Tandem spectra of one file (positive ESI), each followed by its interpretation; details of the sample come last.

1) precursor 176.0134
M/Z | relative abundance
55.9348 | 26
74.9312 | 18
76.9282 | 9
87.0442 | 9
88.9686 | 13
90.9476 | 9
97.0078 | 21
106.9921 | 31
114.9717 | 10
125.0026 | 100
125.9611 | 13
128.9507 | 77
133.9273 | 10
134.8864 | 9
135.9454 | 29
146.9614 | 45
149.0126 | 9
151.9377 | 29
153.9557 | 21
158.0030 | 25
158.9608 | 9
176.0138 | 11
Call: Likely inorganic or metal-containing ion. This scan alone may not settle the call. (p = 0.78). Elutes at 71 s.

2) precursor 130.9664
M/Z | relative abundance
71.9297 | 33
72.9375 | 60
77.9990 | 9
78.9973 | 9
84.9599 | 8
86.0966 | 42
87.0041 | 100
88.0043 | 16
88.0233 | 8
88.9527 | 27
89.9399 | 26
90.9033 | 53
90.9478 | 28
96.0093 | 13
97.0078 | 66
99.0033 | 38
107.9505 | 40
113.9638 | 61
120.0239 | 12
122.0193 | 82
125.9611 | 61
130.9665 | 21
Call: Probably not a sample metabolite as such: iron adduct ion, FeC2H5NO2+. (p = 0.97). Elutes at 73 s.

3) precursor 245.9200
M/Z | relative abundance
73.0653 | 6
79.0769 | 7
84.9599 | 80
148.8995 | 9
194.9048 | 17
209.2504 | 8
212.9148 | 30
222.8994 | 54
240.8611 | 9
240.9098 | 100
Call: Likely inorganic or metal-containing ion. (p = 0.80). Elutes at 74 s.

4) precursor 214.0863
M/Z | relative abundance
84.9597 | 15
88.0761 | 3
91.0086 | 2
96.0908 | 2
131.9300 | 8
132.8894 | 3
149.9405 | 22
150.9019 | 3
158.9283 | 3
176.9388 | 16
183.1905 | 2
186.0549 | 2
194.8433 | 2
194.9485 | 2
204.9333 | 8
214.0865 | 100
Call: Likely inorganic or metal-containing ion. (p = 0.80). Elutes at 75 s.

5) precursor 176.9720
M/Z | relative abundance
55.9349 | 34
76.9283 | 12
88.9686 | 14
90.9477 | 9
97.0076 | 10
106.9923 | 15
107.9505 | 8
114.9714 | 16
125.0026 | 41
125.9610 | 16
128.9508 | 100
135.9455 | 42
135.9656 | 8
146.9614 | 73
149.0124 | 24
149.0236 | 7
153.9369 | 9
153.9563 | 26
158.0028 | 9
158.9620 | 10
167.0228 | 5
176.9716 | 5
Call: Likely inorganic or metal-containing ion. (p = 0.80). Elutes at 75 s.

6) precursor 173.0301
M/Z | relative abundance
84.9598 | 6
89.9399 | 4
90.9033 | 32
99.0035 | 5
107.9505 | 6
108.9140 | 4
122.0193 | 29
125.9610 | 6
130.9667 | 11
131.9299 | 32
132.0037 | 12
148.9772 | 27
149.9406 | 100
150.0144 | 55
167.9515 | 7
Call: Likely inorganic or metal-containing ion. This scan alone may not settle the call. (p = 0.78). Elutes at 78 s.

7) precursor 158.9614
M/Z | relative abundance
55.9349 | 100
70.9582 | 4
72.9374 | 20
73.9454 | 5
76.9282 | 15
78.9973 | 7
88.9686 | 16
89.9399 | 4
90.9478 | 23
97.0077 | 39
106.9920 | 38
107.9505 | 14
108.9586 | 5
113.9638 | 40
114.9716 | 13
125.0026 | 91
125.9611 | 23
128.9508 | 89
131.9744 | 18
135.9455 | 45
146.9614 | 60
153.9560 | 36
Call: Likely inorganic or metal-containing ion. (p = 0.80). Elutes at 78 s.

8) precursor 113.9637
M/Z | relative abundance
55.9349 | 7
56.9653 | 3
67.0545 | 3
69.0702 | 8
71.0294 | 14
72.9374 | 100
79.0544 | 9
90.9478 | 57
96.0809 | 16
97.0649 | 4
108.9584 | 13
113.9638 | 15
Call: Probably not a sample metabolite as such: iron adduct ion, FeC2H4NO+. (p = 0.97). Elutes at 78 s.

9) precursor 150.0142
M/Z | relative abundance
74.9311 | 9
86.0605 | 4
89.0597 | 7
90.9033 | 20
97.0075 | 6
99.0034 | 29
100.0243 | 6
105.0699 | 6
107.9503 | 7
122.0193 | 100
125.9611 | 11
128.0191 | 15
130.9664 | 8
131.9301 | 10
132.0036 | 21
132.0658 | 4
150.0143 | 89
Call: Losses from the precursor: H2O to 132.0036, CO to 122.0193. Elutes at 79 s.

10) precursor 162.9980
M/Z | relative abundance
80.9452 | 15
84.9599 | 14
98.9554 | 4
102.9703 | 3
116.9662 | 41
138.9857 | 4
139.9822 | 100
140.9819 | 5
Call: Likely inorganic or metal-containing ion. (p = 0.80). Elutes at 80 s.

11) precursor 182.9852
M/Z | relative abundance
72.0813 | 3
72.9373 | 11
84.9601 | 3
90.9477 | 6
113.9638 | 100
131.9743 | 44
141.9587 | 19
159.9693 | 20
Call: Likely inorganic or metal-containing ion. (p = 0.80). Elutes at 80 s.

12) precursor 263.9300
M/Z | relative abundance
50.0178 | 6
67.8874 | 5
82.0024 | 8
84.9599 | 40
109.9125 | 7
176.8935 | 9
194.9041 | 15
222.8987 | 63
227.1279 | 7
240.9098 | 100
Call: Likely inorganic or metal-containing ion. (p = 0.80). Elutes at 81 s.

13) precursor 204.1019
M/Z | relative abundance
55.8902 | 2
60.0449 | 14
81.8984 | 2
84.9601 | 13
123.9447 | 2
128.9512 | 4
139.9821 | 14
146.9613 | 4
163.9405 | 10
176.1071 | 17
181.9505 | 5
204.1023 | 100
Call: Tentative composition C12H14NO2+. This scan alone may not settle the call. Elutes at 83 s.

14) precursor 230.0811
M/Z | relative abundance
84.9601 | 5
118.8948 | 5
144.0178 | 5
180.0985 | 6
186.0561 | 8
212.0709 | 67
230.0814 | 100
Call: Ion C13H12NO3+, likely [M+H]+ of C13H11NO3; structure open. This scan alone may not settle the call. (p = 0.81). Elutes at 83 s.
Peaks:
  186.0561 C11H8NO2+ (C2H4O lost)
  212.0709 C13H10NO2+ (H2O lost)
  230.0814 C13H12NO3+ (precursor)

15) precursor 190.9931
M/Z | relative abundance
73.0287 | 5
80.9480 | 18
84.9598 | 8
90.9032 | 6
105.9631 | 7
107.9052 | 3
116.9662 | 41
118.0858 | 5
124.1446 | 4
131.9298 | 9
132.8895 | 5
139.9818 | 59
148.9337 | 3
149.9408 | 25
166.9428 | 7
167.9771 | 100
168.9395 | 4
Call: Likely inorganic or metal-containing ion. (p = 0.80). Elutes at 84 s.

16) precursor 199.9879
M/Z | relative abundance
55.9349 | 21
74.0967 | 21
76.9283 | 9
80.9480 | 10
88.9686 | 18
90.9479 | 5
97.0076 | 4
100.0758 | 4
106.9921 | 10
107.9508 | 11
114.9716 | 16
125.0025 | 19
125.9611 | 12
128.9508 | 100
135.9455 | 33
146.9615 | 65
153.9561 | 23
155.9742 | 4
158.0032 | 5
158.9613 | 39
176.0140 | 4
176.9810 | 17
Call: Likely inorganic or metal-containing ion. (p = 0.80). Elutes at 85 s.

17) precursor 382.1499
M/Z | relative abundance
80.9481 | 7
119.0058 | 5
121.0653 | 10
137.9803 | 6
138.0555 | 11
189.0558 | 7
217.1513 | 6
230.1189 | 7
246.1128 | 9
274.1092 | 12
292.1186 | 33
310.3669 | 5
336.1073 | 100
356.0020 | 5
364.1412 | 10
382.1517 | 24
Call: Ion C18H24NO8+, likely [M+H]+ of C18H23NO8; structure open. (p = 0.80). Elutes at 86 s.
Peaks:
  121.0653 C8H9O+
  138.0555 C7H8NO2+
  246.1128 C14H16NO3+
  292.1186 C15H18NO5+ (C3H6O3 lost)
  336.1073 C16H18NO7+ (C2H6O lost)
  364.1412 C18H22NO7+ (H2O lost)
  382.1517 C18H24NO8+ (precursor)

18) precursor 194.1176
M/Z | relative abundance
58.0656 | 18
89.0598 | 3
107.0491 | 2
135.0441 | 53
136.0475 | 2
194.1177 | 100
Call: Ion C11H16NO2+, likely [M]+ of C11H16NO2; structure open. (p = 0.88). Elutes at 86 s.
Peaks:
  58.0656 C3H8N+
  135.0441 C8H7O2+ (C3H9N lost)
  194.1177 C11H16NO2+ (precursor)
Chance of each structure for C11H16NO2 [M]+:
  (4-carboxyphenyl)methyl-trimethylazanium, C[N+](C)(C)Cc1ccc(C(=O)O)cc1 (57%)
  (3-carboxyphenyl)methyl-trimethylazanium, C[N+](C)(C)Cc1cccc(C(=O)O)c1 (6%)
  not listed (37%)

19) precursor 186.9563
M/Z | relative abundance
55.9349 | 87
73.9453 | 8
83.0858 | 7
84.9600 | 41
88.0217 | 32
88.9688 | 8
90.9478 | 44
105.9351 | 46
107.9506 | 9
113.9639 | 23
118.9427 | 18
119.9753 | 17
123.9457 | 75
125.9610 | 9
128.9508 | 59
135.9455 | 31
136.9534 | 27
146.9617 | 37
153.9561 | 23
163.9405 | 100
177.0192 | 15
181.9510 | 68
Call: Likely inorganic or metal-containing ion. (p = 0.80). Elutes at 86 s.

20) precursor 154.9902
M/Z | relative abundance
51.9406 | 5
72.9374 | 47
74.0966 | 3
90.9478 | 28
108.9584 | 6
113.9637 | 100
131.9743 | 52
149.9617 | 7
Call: Likely inorganic or metal-containing ion. (p = 0.80). Elutes at 86 s.

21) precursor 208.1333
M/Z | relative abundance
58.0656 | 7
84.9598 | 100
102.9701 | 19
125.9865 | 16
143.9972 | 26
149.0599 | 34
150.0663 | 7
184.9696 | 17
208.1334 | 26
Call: Tentative composition C12H18NO2+. Much of the strong signal is not assigned to this ion. Elutes at 88 s.

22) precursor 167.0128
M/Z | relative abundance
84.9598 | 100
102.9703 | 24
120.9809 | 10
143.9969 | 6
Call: Likely inorganic or metal-containing ion. (p = 0.80). Elutes at 88 s.

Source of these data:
Acquired on: Q Exactive
Preparation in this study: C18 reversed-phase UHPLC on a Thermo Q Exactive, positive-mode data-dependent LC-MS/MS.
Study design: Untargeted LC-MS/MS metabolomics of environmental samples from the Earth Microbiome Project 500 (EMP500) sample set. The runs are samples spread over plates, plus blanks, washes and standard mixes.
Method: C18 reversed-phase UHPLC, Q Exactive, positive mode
Run type: standard
Material: standard mix
Study: EMP 500 Metabolomics
Tags: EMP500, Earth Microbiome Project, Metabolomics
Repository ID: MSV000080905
